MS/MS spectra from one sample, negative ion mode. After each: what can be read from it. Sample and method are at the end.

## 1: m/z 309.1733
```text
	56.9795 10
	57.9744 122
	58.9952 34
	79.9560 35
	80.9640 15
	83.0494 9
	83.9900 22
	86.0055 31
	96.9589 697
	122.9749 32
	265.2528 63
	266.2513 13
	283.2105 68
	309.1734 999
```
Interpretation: Likely C12-ae1s (tentative), CCCCCCCCCCCCOCCOS(=O)(=O)O or a close isomer (C14H30O5S, [M-H]-). Likely class: Organic sulfuric acids and derivatives.
Chance of each structure for C14H30O5S [M-H]-: C12-ae1s (tentative), CCCCCCCCCCCCOCCOS(=O)(=O)O (78%); other (22%)
Assigned peaks: m/z 58.9952 C2H3S-; m/z 96.9589 HO4S-; m/z 122.9749 C2H3O4S-; m/z 309.1734 C14H29O5S- (precursor)

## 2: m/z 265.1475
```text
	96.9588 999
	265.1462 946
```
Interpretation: Ion C12H25O4S-, likely [M-H]- of C12H26O4S; structure open. A better scan would help confirm this.
Chance of each structure for C12H26O4S [M-H]-: Dodecyl sulfate, CCCCCCCCCCCCOS(=O)(=O)O (19%); dodecan-5-yl hydrogen sulfate, CCCCCCCC(CCCC)OS(=O)(=O)O (4%); dodecan-4-yl hydrogen sulfate, CCCCCCCCC(CCC)OS(=O)(=O)O (3%); dodecan-6-yl hydrogen sulfate, CCCCCCC(CCCCC)OS(=O)(=O)O (3%); other (71%)
Assigned peaks: m/z 96.9588 HO4S-; m/z 265.1462 C12H25O4S- (precursor)

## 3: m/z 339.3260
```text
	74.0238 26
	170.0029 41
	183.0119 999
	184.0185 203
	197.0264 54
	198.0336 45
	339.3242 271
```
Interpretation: Tentative composition C22H43O2-.

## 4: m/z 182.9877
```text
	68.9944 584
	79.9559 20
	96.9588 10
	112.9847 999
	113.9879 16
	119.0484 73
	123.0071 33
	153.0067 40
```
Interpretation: Ion formula C3HF6O2-; adduct and structure open. Likely class: Organooxygen compounds. A better scan would help confirm this.
Assigned peaks: m/z 68.9944 CF3-; m/z 112.9847 C2F3O2-

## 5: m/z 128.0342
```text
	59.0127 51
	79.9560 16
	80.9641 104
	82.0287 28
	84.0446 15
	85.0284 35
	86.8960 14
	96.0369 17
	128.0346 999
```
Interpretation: Ion formula C5H6NO3-; adduct and structure open.

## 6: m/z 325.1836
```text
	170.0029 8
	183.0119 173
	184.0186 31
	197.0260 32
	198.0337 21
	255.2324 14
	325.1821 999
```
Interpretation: Ion formula C18H29O3S-; adduct and structure open.

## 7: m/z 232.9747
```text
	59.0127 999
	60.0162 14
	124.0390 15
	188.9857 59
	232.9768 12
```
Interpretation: Ion C9H7Cl2O3-, likely [M-H]- of C9H8Cl2O3; structure open.
Assigned peaks: m/z 59.0127 C2H3O2-; m/z 188.9857 C8H7Cl2O-; m/z 232.9768 C9H7Cl2O3- (precursor)

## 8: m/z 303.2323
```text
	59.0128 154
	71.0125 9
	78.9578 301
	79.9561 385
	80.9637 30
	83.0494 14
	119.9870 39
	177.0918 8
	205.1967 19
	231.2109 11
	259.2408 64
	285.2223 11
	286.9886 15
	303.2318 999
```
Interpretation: Tentative composition C20H31O2-.

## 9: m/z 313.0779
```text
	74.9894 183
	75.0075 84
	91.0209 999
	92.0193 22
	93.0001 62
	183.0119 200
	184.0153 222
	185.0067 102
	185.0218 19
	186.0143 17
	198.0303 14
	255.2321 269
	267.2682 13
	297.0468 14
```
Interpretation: By mass alone: 75.0075 C2H3O3-. Formula candidates: C12H17N4O2S2- (75% of fragment height).

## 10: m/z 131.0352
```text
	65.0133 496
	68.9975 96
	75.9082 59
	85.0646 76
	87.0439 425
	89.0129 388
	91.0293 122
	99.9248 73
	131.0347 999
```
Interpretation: Ion formula C6H3N4-; adduct and structure open. Likely class: Organonitrogen compounds. A better scan would help confirm this.
Assigned peaks: m/z 65.0133 C3HN2-; m/z 91.0293 C5H3N2-; m/z 131.0347 C6H3N4- (precursor)

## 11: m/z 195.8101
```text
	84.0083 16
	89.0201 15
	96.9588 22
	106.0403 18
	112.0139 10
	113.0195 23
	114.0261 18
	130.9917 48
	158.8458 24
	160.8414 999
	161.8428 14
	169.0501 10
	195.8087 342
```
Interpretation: Likely inorganic or metal-containing ion. A better scan would help confirm this.

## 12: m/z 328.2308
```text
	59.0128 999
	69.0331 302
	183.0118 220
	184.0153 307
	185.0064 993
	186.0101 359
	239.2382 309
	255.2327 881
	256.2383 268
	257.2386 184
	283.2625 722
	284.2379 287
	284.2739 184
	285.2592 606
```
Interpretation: Losses from the precursor: CO2 to 284.2379. By mass alone: 59.0128 C2H3O2-.

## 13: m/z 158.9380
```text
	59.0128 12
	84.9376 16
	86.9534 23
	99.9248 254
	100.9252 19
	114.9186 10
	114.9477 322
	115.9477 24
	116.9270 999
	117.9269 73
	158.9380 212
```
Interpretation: Likely inorganic or metal-containing ion.

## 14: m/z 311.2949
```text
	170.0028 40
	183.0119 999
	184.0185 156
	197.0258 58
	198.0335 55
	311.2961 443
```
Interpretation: Tentative composition C20H39O2-.

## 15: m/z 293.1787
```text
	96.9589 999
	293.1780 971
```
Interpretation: Ion C14H29O4S-, likely [M-H]- of C14H30O4S; structure open. Likely class: Organic sulfuric acids and derivatives. A better scan would help confirm this.
Chance of each structure for C14H30O4S [M-H]-: Myristyl sulfate, CCCCCCCCCCCCCCOS(=O)(=O)O (30%); sodium-tetradecyl-sulfate, CCCCC(CC)CCC(CC(C)C)OS(=O)(=O)O (11%); other (59%)
Assigned peaks: m/z 96.9589 HO4S-; m/z 293.1780 C14H29O4S- (precursor)

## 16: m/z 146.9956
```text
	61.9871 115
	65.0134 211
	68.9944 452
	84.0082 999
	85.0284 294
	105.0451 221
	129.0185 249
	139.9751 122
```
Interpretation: By mass alone: 84.0082 C3H2NO2-.

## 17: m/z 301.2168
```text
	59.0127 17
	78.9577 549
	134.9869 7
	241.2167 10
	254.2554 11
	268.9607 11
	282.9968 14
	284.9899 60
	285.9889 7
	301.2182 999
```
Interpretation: Tentative composition C17H33O2S-. This ion alone may not settle the call.

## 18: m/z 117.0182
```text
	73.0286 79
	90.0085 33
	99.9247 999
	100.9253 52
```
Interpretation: Ion formula C4H5O4-; adduct and structure open.

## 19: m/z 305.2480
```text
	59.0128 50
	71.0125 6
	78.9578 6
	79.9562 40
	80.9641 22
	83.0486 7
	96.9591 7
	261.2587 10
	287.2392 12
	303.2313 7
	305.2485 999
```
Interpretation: By mass alone: 71.0125 C3H3O2-, 59.0128 C2H3O2-.

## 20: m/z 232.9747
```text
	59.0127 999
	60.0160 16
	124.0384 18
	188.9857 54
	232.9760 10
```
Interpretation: Ion C9H7Cl2O3-, likely [M-H]- of C9H8Cl2O3; structure open.
Assigned peaks: m/z 59.0127 C2H3O2-; m/z 188.9857 C8H7Cl2O-; m/z 232.9760 C9H7Cl2O3- (precursor)

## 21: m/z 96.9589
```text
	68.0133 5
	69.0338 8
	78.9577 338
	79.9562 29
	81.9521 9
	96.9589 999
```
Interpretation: Tentative composition HO4S-. Possibly formed in the source.

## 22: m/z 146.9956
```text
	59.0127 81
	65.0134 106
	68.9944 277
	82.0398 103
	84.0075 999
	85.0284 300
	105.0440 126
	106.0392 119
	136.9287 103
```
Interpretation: By mass alone: 84.0075 C3H2NO2-, 59.0127 C2H3O2-.

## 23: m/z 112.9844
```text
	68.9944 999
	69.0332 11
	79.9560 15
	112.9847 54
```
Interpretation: Likely Trifluoroacetic acid, O=C(O)C(F)(F)F (C2HF3O2, [M-H]-). Likely class: Carboxylic acids and derivatives. A better scan would help confirm this.
Chance of each structure for C2HF3O2 [M-H]-: Trifluoroacetic acid, O=C(O)C(F)(F)F (76%); other (24%)
Assigned peaks: m/z 68.9944 CF3-; m/z 112.9847 C2F3O2- (precursor)

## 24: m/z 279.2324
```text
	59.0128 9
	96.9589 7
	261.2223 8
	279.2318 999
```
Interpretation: Tentative composition C18H31O2-. A better scan would help confirm this.

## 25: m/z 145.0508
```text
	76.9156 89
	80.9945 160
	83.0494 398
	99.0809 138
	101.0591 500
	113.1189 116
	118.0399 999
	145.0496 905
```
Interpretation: Ion formula C6H9O4-; adduct and structure open. A better scan would help confirm this.

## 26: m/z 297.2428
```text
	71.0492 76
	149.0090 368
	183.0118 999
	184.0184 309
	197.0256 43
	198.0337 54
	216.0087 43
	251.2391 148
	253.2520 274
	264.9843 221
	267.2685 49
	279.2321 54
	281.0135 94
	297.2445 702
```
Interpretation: Ion formula C18H33O3-; adduct and structure open.

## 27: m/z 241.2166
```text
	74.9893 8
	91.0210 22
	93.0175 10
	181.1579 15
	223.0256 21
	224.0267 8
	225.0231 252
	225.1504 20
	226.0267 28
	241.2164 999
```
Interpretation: Ion C15H29O2-, likely [M-H]- of C15H30O2; structure open.

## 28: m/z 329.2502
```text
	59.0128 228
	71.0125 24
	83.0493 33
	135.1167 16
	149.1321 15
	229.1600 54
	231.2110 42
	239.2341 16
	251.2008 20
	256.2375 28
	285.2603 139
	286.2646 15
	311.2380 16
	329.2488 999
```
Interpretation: Tentative composition C19H37O2S-.
Assigned peaks: m/z 59.0128 C2H3O2-; m/z 71.0125 C3H3O2-; m/z 83.0493 C5H7O-; m/z 135.1167 C10H15-; m/z 149.1321 C11H17-; m/z 229.1600 C13H25OS-; m/z 239.2341 C16H31O-; m/z 251.2008 C16H27O2-; m/z 285.2603 C18H37S-; m/z 311.2380 C19H35OS-; m/z 329.2488 C19H37O2S- (precursor)

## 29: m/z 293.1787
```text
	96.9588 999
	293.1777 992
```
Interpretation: Ion C14H29O4S-, likely [M-H]- of C14H30O4S; structure open. Likely class: Organic sulfuric acids and derivatives. A better scan would help confirm this.
Chance of each structure for C14H30O4S [M-H]-: Myristyl sulfate, CCCCCCCCCCCCCCOS(=O)(=O)O (30%); sodium-tetradecyl-sulfate, CCCCC(CC)CCC(CC(C)C)OS(=O)(=O)O (12%); other (58%)
Assigned peaks: m/z 96.9588 HO4S-; m/z 293.1777 C14H29O4S- (precursor)

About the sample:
Source given for the study: Rattus norvegicus
MS platform: Thermo Q Exactive HF-X Orbitrap
Run details: method: negative ion mode, reversed phase HSS T3; material: Rat H9C2 cell line; chromatography: Reversed phase; ACQUITY UPLC HSS T3 (100 x 2.1mm,1.8um)
Dataset: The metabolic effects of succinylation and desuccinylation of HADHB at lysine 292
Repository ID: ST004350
